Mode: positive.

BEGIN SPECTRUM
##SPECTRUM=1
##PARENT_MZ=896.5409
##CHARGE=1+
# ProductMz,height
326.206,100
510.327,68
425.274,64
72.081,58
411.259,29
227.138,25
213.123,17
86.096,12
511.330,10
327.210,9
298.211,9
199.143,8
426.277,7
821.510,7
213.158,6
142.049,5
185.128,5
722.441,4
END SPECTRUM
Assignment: Low-mass fragments fit 142.049 C6H8NO3+, 86.096 C5H12N+, 72.081 C4H10N+. Retention 7.5 min.

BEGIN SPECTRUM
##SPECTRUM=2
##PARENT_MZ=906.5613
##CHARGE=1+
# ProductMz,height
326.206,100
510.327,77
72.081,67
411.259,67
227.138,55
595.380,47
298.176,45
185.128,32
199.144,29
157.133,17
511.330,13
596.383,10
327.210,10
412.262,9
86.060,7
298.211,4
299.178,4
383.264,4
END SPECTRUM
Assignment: Low-mass fragments fit 157.133 C8H17N2O+, 86.060 C4H8NO+, 72.081 C4H10N+. Retention 7.3 min.

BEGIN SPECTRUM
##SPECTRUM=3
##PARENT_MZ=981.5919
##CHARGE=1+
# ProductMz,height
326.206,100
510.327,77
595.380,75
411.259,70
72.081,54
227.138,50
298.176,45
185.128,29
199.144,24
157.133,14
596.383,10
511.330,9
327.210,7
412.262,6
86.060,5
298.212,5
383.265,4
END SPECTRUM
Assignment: Low-mass fragments fit 157.133 C8H17N2O+, 86.060 C4H8NO+, 72.081 C4H10N+. Retention 7.5 min.

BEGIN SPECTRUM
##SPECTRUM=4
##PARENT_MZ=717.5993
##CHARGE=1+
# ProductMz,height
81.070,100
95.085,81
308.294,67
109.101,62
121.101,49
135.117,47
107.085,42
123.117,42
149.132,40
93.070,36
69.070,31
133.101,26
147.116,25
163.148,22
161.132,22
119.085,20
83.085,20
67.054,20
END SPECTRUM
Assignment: Low-mass fragments fit 163.148 C12H19+, 161.132 C12H17+, 149.132 C11H17+, 147.116 C11H15+, 135.117 C10H15+, 133.101 C10H13+, 123.117 C9H15+, 119.085 C9H11+, 109.101 C8H13+, 107.085 C8H11+, 95.085 C7H11+, 93.070 C7H9+, 83.085 C6H11+, 81.070 C6H9+, 69.070 C5H9+, 67.054 C5H7+. Retention 7.6 min.

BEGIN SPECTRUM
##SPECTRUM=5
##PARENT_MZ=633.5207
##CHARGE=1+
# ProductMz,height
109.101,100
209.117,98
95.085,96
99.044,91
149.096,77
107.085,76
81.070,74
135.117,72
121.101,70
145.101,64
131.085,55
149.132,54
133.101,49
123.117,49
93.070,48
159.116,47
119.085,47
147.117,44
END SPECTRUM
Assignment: Candidate ion formulas, none certain: C43H69O3+ 0.60. If right, neutral C43H68O3, [M+H]+. Assuming C43H69O3+: main product ions: 209.117 C12H17O3+, 159.116 C12H15+, 149.132 C11H17+, 149.096 C10H13O+, 147.117 C11H15+, 145.101 C11H13+, 135.117 C10H15+, 133.101 C10H13+, 131.085 C10H11+, 123.117 C9H15+, 119.085 C9H11+, 109.101 C8H13+, 107.085 C8H11+, 99.044 C5H7O2+, 95.085 C7H11+, 93.070 C7H9+, 81.070 C6H9+. Retention 7.2 min.

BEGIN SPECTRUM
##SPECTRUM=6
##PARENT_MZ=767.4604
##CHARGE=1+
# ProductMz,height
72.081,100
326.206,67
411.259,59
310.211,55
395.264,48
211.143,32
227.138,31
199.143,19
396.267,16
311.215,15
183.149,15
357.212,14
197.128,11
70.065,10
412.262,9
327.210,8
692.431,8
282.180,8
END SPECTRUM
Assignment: Low-mass fragments fit 72.081 C4H10N+, 70.065 C4H8N+. Retention 7.4 min.

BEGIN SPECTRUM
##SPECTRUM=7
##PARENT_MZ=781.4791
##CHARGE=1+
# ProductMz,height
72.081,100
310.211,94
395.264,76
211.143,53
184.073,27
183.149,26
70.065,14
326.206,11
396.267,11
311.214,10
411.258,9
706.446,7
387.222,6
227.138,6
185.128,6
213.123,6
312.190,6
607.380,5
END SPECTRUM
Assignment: Likely formula C37H64N8O10 ([M+H]+, ion C37H65N8O10+). Retention 7.6 min.
Peak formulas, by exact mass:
- 70.065 = C4H8N+
- 72.081 = C4H10N+
- 183.149 = C10H19N2O+
- 184.073 = C9H12O4+•
- 185.128 = C9H17N2O2+
- 211.143 = C11H19N2O2+
- 213.123 = C10H17N2O3+
- 227.138 = C11H19N2O3+
- 310.211 = C16H28N3O3+
- 312.190 = C15H26N3O4+
- 326.206 = C16H28N3O4+
- 607.380 = C30H51N6O7+
- 706.446 = C35H60N7O8+ (loss of C2H5NO2)

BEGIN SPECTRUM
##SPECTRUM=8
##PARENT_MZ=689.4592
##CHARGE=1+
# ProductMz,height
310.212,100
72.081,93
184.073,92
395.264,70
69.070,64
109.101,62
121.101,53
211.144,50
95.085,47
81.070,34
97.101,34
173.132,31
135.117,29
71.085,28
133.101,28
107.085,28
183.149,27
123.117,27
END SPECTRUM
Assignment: Low-mass fragments fit 173.132 C13H17+, 135.117 C10H15+, 133.101 C10H13+, 123.117 C9H15+, 109.101 C8H13+, 107.085 C8H11+, 97.101 C7H13+, 95.085 C7H11+, 81.070 C6H9+, 72.081 C4H10N+, 71.085 C5H11+, 69.070 C5H9+. Retention 7.6 min.

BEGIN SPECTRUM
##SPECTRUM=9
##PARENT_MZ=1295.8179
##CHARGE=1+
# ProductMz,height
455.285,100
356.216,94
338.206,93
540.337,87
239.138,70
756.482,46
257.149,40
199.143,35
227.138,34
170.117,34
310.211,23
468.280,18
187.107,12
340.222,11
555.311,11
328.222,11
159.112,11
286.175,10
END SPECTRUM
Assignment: Low-mass fragments fit 170.117 C9H16NO2+, 159.112 C7H15N2O2+. Retention 7.7 min.

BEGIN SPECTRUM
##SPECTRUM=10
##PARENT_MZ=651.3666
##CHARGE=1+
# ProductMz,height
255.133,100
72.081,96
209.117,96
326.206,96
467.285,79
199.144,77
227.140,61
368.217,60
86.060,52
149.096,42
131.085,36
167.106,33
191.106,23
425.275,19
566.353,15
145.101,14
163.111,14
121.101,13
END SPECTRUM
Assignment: Low-mass fragments fit 163.111 C11H15O+, 149.096 C10H13O+, 145.101 C11H13+, 131.085 C10H11+, 86.060 C4H8NO+, 72.081 C4H10N+. Retention 7.2 min.

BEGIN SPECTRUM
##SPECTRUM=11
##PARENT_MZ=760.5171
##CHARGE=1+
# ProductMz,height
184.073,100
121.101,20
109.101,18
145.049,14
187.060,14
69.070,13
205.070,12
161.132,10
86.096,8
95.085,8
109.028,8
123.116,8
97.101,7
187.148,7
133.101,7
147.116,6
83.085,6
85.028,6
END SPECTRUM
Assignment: Low-mass fragments fit 161.132 C12H17+, 147.116 C11H15+, 145.049 C6H9O4+, 133.101 C10H13+, 123.116 C9H15+, 109.101 C8H13+, 109.028 C6H5O2+, 97.101 C7H13+, 95.085 C7H11+, 86.096 C5H12N+, 85.028 C4H5O2+, 83.085 C6H11+, 69.070 C5H9+. Retention 7.6 min.

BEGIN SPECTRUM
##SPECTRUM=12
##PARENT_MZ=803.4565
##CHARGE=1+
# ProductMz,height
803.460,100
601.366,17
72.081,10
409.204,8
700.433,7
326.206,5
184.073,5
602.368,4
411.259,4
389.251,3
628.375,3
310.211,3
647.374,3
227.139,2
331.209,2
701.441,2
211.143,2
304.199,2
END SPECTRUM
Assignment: Low-mass fragments fit 72.081 C4H10N+. Retention 7.7 min.

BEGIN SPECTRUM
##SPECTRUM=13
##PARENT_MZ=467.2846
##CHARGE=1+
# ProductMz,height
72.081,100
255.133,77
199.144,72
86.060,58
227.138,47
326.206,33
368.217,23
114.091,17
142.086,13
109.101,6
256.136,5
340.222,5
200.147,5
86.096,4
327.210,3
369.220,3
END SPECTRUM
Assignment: Candidate ion formulas, none certain: C23H39N4O6+ 0.38. Low-mass fragments fit 142.086 C7H12NO2+, 114.091 C6H12NO+, 109.101 C8H13+, 86.060 C4H8NO+, 72.081 C4H10N+. Retention 7.5 min.

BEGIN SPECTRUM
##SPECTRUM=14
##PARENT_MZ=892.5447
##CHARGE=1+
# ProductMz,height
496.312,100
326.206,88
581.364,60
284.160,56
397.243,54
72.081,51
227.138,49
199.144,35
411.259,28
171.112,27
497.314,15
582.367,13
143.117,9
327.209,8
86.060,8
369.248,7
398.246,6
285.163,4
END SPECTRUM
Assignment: Low-mass fragments fit 171.112 C8H15N2O2+, 143.117 C7H15N2O+, 86.060 C4H8NO+, 72.081 C4H10N+. Retention 7.3 min.

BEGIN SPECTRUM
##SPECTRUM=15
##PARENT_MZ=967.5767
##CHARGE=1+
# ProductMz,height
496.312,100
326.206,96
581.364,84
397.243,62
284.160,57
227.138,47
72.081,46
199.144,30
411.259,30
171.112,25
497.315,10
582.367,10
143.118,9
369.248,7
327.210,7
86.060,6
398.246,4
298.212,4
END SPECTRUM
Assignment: Low-mass fragments fit 171.112 C8H15N2O2+, 143.118 C7H15N2O+, 86.060 C4H8NO+, 72.081 C4H10N+. Retention 7.3 min.

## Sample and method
Sample origin: Alternaria
Acquired on: Q Exactive
Method: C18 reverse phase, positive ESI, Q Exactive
Material: fungal culture extract
Extract: ethyl acetate
Time: 3 weeks
Dataset: Chemical and Genetic Fungal Diversity
